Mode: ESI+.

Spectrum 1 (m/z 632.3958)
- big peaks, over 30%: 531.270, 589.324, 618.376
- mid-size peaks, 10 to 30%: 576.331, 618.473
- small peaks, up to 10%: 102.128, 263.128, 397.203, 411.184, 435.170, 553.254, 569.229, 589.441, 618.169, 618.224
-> Mass differences fit C4H8 to 576.331. Low-mass fragments fit 102.128 C6H16N+. Eluted at 183 s.

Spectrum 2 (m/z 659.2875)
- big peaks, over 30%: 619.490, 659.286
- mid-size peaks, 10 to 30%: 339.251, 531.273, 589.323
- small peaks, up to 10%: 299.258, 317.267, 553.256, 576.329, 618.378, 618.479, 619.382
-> Best ion formula, uncertain: C33H50NaO8P2+. This ion alone may not settle the call. Much of the strong signal is not assigned to this ion. Eluted at 172 s.

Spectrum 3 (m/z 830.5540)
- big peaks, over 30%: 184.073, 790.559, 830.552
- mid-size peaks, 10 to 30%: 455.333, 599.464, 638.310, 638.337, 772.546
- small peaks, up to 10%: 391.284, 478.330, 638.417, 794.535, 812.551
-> Best ion formula, uncertain: C44H81NO11P+. Eluted at 206 s.
Peak formulas, by exact mass: 184.073 C5H15NO4P+; 455.333 C33H43O+; 478.330 C24H49NO6P+; 638.417 C35H61NO7P+; 772.546 C42H79NO9P+ loss of C2H2O2; 794.535 C44H77NO9P+ loss of 2 H2O; 830.552 C44H81NO11P+ (precursor)

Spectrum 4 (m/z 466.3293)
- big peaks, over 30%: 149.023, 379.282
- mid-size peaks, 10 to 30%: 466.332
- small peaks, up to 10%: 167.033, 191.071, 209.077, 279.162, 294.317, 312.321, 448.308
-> Best ion formula, uncertain: C23H49NO6P+. This scan alone may not settle the call. Eluted at 176 s.
Peak formulas, by exact mass: 149.023 C8H5O3+; 466.332 C23H49NO6P+ (precursor)

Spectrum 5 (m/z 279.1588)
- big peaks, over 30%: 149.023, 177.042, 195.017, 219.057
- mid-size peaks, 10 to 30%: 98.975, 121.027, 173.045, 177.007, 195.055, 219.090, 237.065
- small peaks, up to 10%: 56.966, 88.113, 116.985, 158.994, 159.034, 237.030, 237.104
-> Likely formula C16H22O4 ([M+H]+, ion C16H23O4+). Much of the strong signal is not assigned to this ion. Eluted at 210 s.

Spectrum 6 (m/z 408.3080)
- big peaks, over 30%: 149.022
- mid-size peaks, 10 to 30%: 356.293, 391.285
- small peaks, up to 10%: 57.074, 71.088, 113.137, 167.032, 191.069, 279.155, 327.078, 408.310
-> Likely formula C24H38O4 ([M+NH4]+, ion C24H42NO4+). Class: Benzene and substituted derivatives. Eluted at 204 s.
Ranked candidates for C24H38O4 [M+NH4]+: Bis(2-ethylhexyl) terephthalate, CCCCC(CC)COC(=O)c1ccc(C(=O)OCC(CC)CCCC)cc1 0.30; bis(2-ethylhexyl) benzene-1,3-dicarboxylate, CCCCC(CC)COC(=O)c1cccc(C(=O)OCC(CC)CCCC)c1 0.09; dioctyl benzene-1,4-dicarboxylate, CCCCCCCCOC(=O)c1ccc(C(=O)OCCCCCCCC)cc1 0.06; bis(6-methylheptyl) benzene-1,3-dicarboxylate, CC(C)CCCCCOC(=O)c1cccc(C(=O)OCCCCCC(C)C)c1 0.04; dioctyl benzene-1,3-dicarboxylate, CCCCCCCCOC(=O)c1cccc(C(=O)OCCCCCCCC)c1 0.04; something else 0.47
Peak formulas, by exact mass: 149.022 C8H5O3+; 191.069 C11H11O3+; 391.285 C24H39O4+ loss of NH3; 408.310 C24H42NO4+ (precursor)

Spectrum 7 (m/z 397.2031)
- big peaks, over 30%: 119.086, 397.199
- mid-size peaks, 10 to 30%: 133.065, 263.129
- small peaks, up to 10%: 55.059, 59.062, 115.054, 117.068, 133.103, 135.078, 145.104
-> Composition C24H29O5+; not identified further. Eluted at 184 s.
Ranked candidates for C24H30O6 [M+H-H2O]+: Dimethyldibenzylidene sorbitol, Cc1ccc(C2OC3COC(c4ccc(C)c(C)c4)OC3C(C(O)CO)O2)cc1C 0.21; Cc1ccc(C)c(C2OC3COC(c4cc(C)ccc4C)OC3C(C(O)CO)O2)c1 0.04; something else 0.75
Peak formulas, by exact mass: 115.054 C9H7+; 119.086 C9H11+; 133.065 C9H9O+; 263.129 C15H19O4+; 397.199 C24H29O5+ (precursor)

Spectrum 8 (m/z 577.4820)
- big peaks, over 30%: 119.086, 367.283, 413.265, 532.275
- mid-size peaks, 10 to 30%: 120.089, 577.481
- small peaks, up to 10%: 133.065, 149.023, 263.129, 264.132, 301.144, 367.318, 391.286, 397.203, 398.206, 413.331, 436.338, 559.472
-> Best ion formula, uncertain: C36H65O5+. This scan alone may not settle the call. Eluted at 188 s.
Ranked candidates for C36H64O5 [M+H]+: CCCCCCCCOC1=C(C)C(C)C(O)C=C1CCC(C)CCC=C(C)CCCC(C)(O)CCCC(C)C(=O)O 0.06; COCC(O)CC1CCCC(C2CCC(C)C3C(O)C4C(C)C5(C)C(O)C(C(C)O)C(C)CC5(C)CC4(C)CC23)C1 0.04; something else 0.90
Peak formulas, by exact mass: 119.086 C9H11+; 133.065 C9H9O+; 149.023 C8H5O3+; 263.129 C15H19O4+; 367.283 C22H39O4+; 391.286 C24H39O4+; 559.472 C36H63O4+ loss of H2O; 577.481 C36H65O5+ (precursor)

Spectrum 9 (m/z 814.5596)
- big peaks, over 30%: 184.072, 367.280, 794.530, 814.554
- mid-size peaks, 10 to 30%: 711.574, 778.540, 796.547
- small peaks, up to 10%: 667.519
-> Best ion formula, uncertain: C44H81NO10P+. Eluted at 193 s.

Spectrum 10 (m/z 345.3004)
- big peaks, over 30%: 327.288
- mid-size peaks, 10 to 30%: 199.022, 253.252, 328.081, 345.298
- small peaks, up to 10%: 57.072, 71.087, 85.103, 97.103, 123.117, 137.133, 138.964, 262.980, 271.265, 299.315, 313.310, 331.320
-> Likely formula C20H40O4 ([M+H]+, ion C20H41O4+). Class: Glycerolipids. This scan alone may not settle the call. Eluted at 200 s.
Peak formulas, by exact mass: 123.117 C9H15+; 137.133 C10H17+; 253.252 C17H33O+ loss of C3H8O3; 327.288 C20H39O3+ loss of H2O; 345.298 C20H41O4+ (precursor)

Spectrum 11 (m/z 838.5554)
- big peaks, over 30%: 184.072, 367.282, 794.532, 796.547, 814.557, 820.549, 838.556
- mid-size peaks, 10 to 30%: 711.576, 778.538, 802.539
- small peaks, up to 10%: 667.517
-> Best ion formula, uncertain: C46H81NO10P+. Class: Glycerophospholipids. Eluted at 193 s.
Peak formulas, by exact mass: 184.072 C5H15NO4P+; 367.282 C22H39O4+; 778.538 C44H77NO8P+ loss of C2H4O2; 794.532 C44H77NO9P+ loss of C2H4O; 796.547 C44H79NO9P+ loss of C2H2O; 802.539 C46H77NO8P+ loss of 2 H2O; 820.549 C46H79NO9P+ loss of H2O; 838.556 C46H81NO10P+ (precursor)

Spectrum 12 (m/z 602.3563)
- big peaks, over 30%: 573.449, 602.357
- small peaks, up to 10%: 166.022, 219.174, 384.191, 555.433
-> Composition C34H49N3NaO5+; not identified further. This scan alone may not settle the call. Eluted at 195 s.

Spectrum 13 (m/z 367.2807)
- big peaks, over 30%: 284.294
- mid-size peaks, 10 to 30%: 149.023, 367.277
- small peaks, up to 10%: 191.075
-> Best ion formula, uncertain: C20H40NaO4+. This ion alone may not settle the call. Eluted at 207 s.

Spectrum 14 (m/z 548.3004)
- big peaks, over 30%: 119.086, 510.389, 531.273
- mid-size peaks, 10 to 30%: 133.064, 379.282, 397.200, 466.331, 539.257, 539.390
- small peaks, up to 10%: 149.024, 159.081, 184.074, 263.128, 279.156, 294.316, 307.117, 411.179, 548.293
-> Likely formula C33H38O6 ([M+NH4]+, ion C33H42NO6+). This scan alone may not settle the call. Eluted at 177 s.
Peak formulas, by exact mass: 119.086 C9H11+; 133.064 C9H9O+; 149.024 C8H5O3+; 159.081 C11H11O+; 263.128 C15H19O4+; 307.117 C16H19O6+; 397.200 C24H29O5+; 411.179 C24H27O6+; 531.273 C33H39O6+ loss of NH3

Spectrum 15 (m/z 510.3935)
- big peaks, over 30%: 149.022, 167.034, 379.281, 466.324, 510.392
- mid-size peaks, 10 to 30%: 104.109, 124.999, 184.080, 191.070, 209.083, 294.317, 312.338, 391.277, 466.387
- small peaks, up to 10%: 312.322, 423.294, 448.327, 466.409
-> Best ion formula, uncertain: C26H57NO6P+. This scan alone may not settle the call. Eluted at 176 s.

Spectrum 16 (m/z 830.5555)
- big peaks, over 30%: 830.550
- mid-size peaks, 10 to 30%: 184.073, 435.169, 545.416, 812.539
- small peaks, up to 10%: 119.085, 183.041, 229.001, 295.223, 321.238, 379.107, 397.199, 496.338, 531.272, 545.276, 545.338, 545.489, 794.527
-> Best ion formula, uncertain: C44H81NO11P+. This scan alone may not settle the call. Eluted at 186 s.
Peak formulas, by exact mass: 119.085 C9H11+; 183.041 C5H12O5P+; 184.073 C5H15NO4P+; 379.107 C22H20O4P+; 435.169 C26H28O4P+; 496.338 C24H51NO7P+; 531.272 C26H44O9P+; 545.276 C26H44NO9P+•; 794.527 C44H77NO9P+ loss of 2 H2O; 812.539 C44H79NO10P+ loss of H2O; 830.550 C44H81NO11P+ (precursor)

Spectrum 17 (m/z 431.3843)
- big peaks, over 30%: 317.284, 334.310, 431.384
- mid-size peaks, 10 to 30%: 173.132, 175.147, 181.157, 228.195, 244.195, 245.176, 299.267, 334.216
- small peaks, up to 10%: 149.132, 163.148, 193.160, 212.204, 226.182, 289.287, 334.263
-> Candidate ion formulas, none certain: C24H51N2O4+ 0.22. Low-mass fragments fit 173.132 C13H17+, 163.148 C12H19+, 149.132 C11H17+. Eluted at 204 s.

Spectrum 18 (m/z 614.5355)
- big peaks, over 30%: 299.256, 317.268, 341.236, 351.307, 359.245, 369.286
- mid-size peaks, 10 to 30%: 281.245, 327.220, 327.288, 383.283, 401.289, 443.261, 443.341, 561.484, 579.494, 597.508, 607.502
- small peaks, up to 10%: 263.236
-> Best ion formula, uncertain: C36H72NO6+. Eluted at 192 s.

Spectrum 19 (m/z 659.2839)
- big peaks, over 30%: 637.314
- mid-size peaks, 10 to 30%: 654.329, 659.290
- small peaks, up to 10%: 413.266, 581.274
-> Best ion formula, uncertain: C33H50NaO8P2+. Much of the strong signal is not assigned to this ion. Eluted at 208 s.

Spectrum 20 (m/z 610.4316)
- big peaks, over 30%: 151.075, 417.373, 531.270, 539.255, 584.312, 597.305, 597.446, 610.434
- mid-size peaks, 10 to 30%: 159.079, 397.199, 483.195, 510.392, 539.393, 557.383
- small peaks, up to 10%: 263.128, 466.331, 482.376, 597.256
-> Likely formula C34H56O8 ([M+NH4]+, ion C34H60NO8+). Much of the strong signal is not assigned to this ion. Eluted at 177 s.

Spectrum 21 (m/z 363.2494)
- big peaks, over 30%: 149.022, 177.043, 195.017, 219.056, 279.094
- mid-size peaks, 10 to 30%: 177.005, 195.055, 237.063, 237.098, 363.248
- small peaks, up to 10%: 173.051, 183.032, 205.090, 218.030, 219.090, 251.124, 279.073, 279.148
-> Composition C20H36NaO4+; not identified further. This ion alone may not settle the call. Much of the strong signal is not assigned to this ion. Eluted at 210 s.

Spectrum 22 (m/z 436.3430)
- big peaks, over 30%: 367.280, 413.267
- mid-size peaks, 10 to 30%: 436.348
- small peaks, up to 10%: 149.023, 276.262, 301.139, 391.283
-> Best ion formula, uncertain: C26H46NO4+. This scan alone may not settle the call. Much of the strong signal is not assigned to this ion. Eluted at 187 s.

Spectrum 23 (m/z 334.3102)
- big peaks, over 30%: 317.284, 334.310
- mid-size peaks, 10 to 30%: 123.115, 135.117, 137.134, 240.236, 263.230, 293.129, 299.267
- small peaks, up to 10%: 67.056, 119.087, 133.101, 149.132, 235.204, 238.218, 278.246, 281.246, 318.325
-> Composition C22H40NO+; not identified further. Eluted at 202 s.

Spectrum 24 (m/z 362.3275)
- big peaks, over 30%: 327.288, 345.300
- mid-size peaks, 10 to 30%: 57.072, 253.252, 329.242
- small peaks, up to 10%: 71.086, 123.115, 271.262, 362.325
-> Likely the lipid MG 17:0 (C20H40O4, [M+NH4]+). Eluted at 189 s.
Peak formulas, by exact mass: 71.086 C5H11+; 253.252 C17H33O+; 271.262 C17H35O2+ loss of C3H9NO2; 327.288 C20H39O3+ loss of H2O + NH3; 345.300 C20H41O4+ loss of NH3; 362.325 C20H44NO4+ (precursor)

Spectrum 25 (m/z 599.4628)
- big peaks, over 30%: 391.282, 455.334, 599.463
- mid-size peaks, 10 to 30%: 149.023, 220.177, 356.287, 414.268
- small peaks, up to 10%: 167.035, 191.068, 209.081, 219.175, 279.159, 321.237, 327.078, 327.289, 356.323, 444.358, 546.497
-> Best ion formula, uncertain: C36H64NaO5+. This ion alone may not settle the call. Eluted at 205 s.

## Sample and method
Organism or sample type: Homo sapiens
This injection: material: plasma
Study: Metabolomics Workbench ST000668 - GNPS - Diet manipulation on the lipidome
